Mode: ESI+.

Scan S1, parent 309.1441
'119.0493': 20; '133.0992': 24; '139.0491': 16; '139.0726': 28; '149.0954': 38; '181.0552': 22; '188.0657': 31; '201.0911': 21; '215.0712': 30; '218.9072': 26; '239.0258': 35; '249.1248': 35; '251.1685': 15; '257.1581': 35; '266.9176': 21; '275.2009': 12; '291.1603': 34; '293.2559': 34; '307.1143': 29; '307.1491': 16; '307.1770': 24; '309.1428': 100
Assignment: Ion formula probably C15H21N2O5+. A better scan would help confirm this. Some main peaks are unassigned, so the spectrum may be mixed. RT 3.1 min.

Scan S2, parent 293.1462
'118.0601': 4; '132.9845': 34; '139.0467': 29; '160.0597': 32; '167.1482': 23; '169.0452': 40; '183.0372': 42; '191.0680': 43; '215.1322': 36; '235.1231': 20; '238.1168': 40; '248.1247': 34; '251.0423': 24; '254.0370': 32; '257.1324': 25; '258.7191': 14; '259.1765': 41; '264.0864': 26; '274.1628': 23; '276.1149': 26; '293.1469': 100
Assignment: The ion is C13H22N2NaO4+. Another ion of the same compound would help confirm this. RT 3.2 min.

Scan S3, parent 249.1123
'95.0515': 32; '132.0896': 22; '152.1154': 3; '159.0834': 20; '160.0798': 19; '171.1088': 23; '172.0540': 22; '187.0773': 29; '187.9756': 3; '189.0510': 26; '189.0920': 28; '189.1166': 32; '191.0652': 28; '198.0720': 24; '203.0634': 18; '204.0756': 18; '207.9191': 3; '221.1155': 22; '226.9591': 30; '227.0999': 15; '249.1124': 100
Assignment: Ion formula probably C14H17O4+. A better scan would help confirm this. Some main peaks are unassigned, so the spectrum may be mixed. RT 2.8 min.

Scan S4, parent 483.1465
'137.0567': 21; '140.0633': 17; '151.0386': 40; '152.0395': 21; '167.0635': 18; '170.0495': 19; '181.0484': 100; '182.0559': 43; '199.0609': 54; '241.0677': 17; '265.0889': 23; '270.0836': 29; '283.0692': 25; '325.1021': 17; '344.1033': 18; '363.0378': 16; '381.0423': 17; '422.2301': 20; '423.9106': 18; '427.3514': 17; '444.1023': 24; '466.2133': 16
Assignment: Ion formula probably C22H27O12+. Another ion of the same compound would help confirm this. Some main peaks are unassigned, so the spectrum may be mixed. RT 3.0 min.

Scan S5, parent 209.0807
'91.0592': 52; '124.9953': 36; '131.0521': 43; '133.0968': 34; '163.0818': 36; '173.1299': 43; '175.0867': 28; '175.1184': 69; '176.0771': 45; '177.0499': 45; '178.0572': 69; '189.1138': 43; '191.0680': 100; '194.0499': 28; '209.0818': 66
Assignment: C11H13O4+; most likely C11H12O4 as [M+H]+. No structure assigned. Some main peaks are unassigned, so the spectrum may be mixed. RT 3.2 min.

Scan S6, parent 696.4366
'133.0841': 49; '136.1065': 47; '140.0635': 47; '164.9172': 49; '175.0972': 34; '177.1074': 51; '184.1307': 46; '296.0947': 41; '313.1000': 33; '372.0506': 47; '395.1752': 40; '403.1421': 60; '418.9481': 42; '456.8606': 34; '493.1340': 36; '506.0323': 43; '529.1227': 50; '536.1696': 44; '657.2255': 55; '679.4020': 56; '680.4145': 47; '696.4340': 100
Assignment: Ion formula probably C30H66NO16+. A better scan would help confirm this. Some main peaks are unassigned, so the spectrum may be mixed. RT 3.2 min.

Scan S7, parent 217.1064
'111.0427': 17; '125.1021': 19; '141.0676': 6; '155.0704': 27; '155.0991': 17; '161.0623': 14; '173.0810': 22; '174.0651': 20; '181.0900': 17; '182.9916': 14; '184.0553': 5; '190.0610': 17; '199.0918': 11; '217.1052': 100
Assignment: The ion is C10H17O5+. A better scan would help confirm this. RT 2.8 min.

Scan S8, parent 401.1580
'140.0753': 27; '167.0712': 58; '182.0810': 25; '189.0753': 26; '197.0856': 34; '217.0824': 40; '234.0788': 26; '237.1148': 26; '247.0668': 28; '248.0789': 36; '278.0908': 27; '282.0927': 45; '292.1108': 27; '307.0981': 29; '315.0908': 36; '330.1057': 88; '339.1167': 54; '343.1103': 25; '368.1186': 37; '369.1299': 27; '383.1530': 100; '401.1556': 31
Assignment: Ion formula probably C22H25O7+. A better scan would help confirm this. Some main peaks are unassigned, so the spectrum may be mixed. RT 3.2 min.

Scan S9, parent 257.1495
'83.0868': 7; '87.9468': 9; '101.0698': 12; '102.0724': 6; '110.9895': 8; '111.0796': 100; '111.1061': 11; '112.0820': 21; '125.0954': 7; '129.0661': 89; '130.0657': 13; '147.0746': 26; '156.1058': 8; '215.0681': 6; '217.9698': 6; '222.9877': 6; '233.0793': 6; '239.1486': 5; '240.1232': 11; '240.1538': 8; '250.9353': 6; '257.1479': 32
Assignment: C12H21N2O4+; most likely C12H20N2O4 as [M+H]+. No structure assigned. Likely class: Carboxylic acids and derivatives. A better scan would help confirm this. RT 2.9 min.
Peak assignments: 257.1479 = C12H21N2O4+ (precursor); 240.1232 = C12H18NO4+ (NH3 lost); 130.0657 = C9H8N+; 129.0661 = C5H9N2O2+; 125.0954 = C8H13O+; 111.0796 = C7H11O+; 101.0698 = C4H9N2O+; 83.0868 = C6H11+
Ranked candidates for C12H20N2O4 [M+H]+: N(2)-[(2E)-3-methylhex-2-enoyl]-glutamine, CCCC(C)=CC(=O)NC(CCC(N)=O)C(=O)O: 0.12; 5-amino-2-(hept-2-enoylamino)-5-oxopentanoic acid, CCCCC=CC(=O)NC(CCC(N)=O)C(=O)O (in silico): 0.09; not listed: 0.79

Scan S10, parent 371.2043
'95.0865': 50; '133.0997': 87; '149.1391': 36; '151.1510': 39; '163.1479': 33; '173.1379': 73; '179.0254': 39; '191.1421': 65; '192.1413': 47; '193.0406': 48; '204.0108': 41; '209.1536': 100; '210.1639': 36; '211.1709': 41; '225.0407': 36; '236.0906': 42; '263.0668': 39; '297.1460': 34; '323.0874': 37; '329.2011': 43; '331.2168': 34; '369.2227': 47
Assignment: Ion formula probably C19H31O7+. A better scan would help confirm this. Some main peaks are unassigned, so the spectrum may be mixed. RT 3.1 min.

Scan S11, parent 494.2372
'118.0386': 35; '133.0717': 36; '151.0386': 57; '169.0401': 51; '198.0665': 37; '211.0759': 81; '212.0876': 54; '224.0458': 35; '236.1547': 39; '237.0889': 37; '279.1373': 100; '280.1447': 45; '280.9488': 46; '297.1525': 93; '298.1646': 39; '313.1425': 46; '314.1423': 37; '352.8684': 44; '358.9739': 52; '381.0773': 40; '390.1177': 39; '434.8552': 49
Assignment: Ion formula probably C25H36NO9+. A better scan would help confirm this. RT 2.8 min.
Peak assignments: 314.1423 = C11H24NO9+; 313.1425 = C19H21O4+; 298.1646 = C15H24NO5+; 297.1525 = C12H25O8+; 237.0889 = C16H13O2+; 211.0759 = C14H11O2+; 151.0386 = C8H7O3+

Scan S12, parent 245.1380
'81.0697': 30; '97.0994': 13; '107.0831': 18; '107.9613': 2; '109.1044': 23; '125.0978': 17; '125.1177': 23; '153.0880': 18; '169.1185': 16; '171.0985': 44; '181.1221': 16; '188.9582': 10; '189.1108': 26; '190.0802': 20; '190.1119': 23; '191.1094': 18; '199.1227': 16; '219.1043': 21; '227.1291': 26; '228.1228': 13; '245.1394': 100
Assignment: Ion formula probably C12H21O5+. RT 3.1 min.

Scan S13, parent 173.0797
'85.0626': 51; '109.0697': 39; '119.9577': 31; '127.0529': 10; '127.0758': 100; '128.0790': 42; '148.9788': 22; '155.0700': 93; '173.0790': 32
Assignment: C8H13O4+; most likely C8H12O4 as [M+H]+. No structure assigned. A better scan would help confirm this. RT 3.0 min.
Peak assignments: 173.0790 = C8H13O4+ (precursor); 155.0700 = C8H11O3+ (H2O lost); 127.0758 = C7H11O2+ (CH2O2 lost)
Ranked candidates for C8H12O4 [M+H]+: 7-methoxy-7-oxohept-4-enoic acid, COC(=O)CC=CCCC(=O)O: 0.08; 2-[(2S,3R,4R)-2,4-dimethyl-5-oxooxolan-3-yl]acetic acid, CC1OC(=O)C(C)C1CC(=O)O: 0.03; 3-(5-methyl-2-oxooxolan-3-yl)propanoic acid, CC1CC(CCC(=O)O)C(=O)O1: 0.03; not listed: 0.86

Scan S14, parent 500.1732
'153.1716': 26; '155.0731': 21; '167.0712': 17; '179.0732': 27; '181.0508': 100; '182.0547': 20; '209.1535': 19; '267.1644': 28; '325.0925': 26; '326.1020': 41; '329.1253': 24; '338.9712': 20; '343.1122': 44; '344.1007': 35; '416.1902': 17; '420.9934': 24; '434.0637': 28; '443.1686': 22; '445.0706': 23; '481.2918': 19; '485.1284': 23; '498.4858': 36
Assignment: Ion formula probably C22H30NO12+. A better scan would help confirm this. RT 3.0 min.

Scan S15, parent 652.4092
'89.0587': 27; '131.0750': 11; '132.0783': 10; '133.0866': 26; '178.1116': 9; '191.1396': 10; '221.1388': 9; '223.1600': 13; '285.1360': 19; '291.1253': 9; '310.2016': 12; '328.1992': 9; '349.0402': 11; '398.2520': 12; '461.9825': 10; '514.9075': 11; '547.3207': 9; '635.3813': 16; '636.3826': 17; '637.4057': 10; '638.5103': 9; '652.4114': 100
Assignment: Ion formula probably C28H62NO15+. RT 3.1 min.

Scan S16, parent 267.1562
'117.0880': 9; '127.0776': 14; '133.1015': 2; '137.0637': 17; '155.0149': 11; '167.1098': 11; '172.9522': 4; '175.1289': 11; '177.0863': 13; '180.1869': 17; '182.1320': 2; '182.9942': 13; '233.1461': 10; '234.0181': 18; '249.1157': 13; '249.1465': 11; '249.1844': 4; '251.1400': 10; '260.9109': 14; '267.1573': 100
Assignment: Precursor loses H2O to 249.1465. RT 3.0 min.

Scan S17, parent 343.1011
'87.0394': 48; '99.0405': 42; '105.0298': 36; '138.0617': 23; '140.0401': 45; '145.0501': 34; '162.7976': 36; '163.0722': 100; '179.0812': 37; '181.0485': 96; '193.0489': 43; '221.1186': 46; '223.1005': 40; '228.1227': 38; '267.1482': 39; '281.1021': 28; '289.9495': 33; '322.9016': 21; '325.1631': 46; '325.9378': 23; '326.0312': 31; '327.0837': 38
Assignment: Precursor loses C6H10O5 to 181.0485. RT 3.0 min.

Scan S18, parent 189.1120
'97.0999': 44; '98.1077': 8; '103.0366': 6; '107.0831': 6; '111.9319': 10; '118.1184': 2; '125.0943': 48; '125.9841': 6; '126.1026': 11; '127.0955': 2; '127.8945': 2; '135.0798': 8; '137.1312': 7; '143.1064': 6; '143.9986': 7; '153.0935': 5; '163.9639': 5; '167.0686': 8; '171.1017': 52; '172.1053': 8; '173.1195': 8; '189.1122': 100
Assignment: C9H17O4+; most likely C9H16O4 as [M+H]+. No structure assigned. A better scan would help confirm this. RT 3.2 min.
Peak assignments: 189.1122 = C9H17O4+ (precursor); 171.1017 = C9H15O3+ (H2O lost); 143.1064 = C8H15O2+ (CH2O2 lost); 135.0798 = C9H11O+ (3 H2O lost); 97.0999 = C7H13+ (C2H4O4 lost)
Ranked candidates for C9H16O4 [M+H]+: Azelaic acid, O=C(O)CCCCCCCC(=O)O: 0.36; not listed: 0.64

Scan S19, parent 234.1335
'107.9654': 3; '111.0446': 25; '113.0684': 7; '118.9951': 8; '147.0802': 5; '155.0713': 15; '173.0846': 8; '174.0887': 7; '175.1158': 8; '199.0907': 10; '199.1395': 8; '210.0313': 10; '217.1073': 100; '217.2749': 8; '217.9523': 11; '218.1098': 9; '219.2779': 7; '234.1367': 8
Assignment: [M+NH4]+ of C10H16O5; best candidate, uncertain: Lactone G (AA-DEG), O=C1CCCCC(=O)OCCOCCO1. A better scan would help confirm this. RT 2.8 min.
Peak assignments: 217.1073 = C10H17O5+ (NH3 lost); 155.0713 = C8H11O3+ (C2H9NO2 lost); 111.0446 = C6H7O2+
Ranked candidates for C10H16O5 [M+NH4]+: Lactone G (AA-DEG), O=C1CCCCC(=O)OCCOCCO1: 0.60; 6-(2-ethenoxyethoxy)-6-oxohexanoic acid, C=COCCOC(=O)CCCCC(=O)O: 0.03; not listed: 0.37

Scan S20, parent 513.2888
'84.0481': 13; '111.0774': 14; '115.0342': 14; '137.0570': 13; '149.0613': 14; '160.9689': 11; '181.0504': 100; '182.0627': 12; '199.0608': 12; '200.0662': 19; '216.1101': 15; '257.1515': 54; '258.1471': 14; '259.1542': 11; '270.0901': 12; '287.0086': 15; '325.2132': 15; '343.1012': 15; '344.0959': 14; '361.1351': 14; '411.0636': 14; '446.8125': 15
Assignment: The ion is C24H41N4O8+. A better scan would help confirm this. RT 2.9 min.
Peak assignments: 361.1351 = C13H21N4O8+; 270.0901 = C19H12NO+; 200.0662 = C7H10N3O4+

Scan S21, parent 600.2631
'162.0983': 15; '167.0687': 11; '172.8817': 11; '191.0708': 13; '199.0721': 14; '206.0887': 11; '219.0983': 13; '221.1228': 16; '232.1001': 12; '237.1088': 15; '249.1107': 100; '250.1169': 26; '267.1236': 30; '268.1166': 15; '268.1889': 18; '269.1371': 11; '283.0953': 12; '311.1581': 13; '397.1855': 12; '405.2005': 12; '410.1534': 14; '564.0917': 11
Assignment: Tentatively Lyoniresinol 9'-glucoside, COc1cc(C2c3c(cc(OC)c(O)c3OC)CC(CO)C2COC2OC(CO)C(O)C(O)C2O)cc(OC)c1O or a related isomer (C28H38O13, [M+NH4]+). Likely class: Lignan glycosides. RT 2.8 min.
Peak assignments: 397.1855 = C20H29O8+; 283.0953 = C17H15O4+; 269.1371 = C14H21O5+; 268.1889 = C15H26NO3+; 268.1166 = C13H18NO5+; 267.1236 = C14H19O5+; 249.1107 = C14H17O4+; 191.0708 = C11H11O3+; 167.0687 = C9H11O3+
Ranked candidates for C28H38O13 [M+NH4]+: Lyoniresinol 9'-glucoside, COc1cc(C2c3c(cc(OC)c(O)c3OC)CC(CO)C2COC2OC(CO)C(O)C(O)C2O)cc(OC)c1O: 0.34; 5,5'-Dimethoxylariciresinol 4-O-glucoside, COc1cc(CC2COC(c3cc(OC)c(OC4OC(CO)C(O)C(O)C4O)c(OC)c3)C2CO)cc(OC)c1O: 0.06; COc1cc(C2c3c(cc(OC)c(OC)c3O)CC(CO)C2COC2OC(CO)C(O)C(O)C2O)cc(OC)c1O: 0.04; Lyoniresinol 9-glucoside, COc1cc(C2c3c(cc(OC)c(O)c3OC)CC(COC3OC(CO)C(O)C(O)C3O)C2CO)cc(OC)c1O: 0.04; not listed: 0.52

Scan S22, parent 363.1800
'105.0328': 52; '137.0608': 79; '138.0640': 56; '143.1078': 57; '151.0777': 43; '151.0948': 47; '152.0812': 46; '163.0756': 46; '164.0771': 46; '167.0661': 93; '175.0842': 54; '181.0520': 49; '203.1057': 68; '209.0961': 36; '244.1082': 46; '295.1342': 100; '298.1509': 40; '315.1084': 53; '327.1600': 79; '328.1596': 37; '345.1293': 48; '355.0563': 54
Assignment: The ion is C20H27O6+. Some main peaks are unassigned, so the spectrum may be mixed. RT 3.1 min.

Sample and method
Species: Homo sapiens
Mass spectrometer: maXis
Sample metadata: time: week 8; material: skin swab, Armpit; treatment: personal products resumed; method: C18 positive ESI, maXis Q-TOF; clinical group: healthy
Title: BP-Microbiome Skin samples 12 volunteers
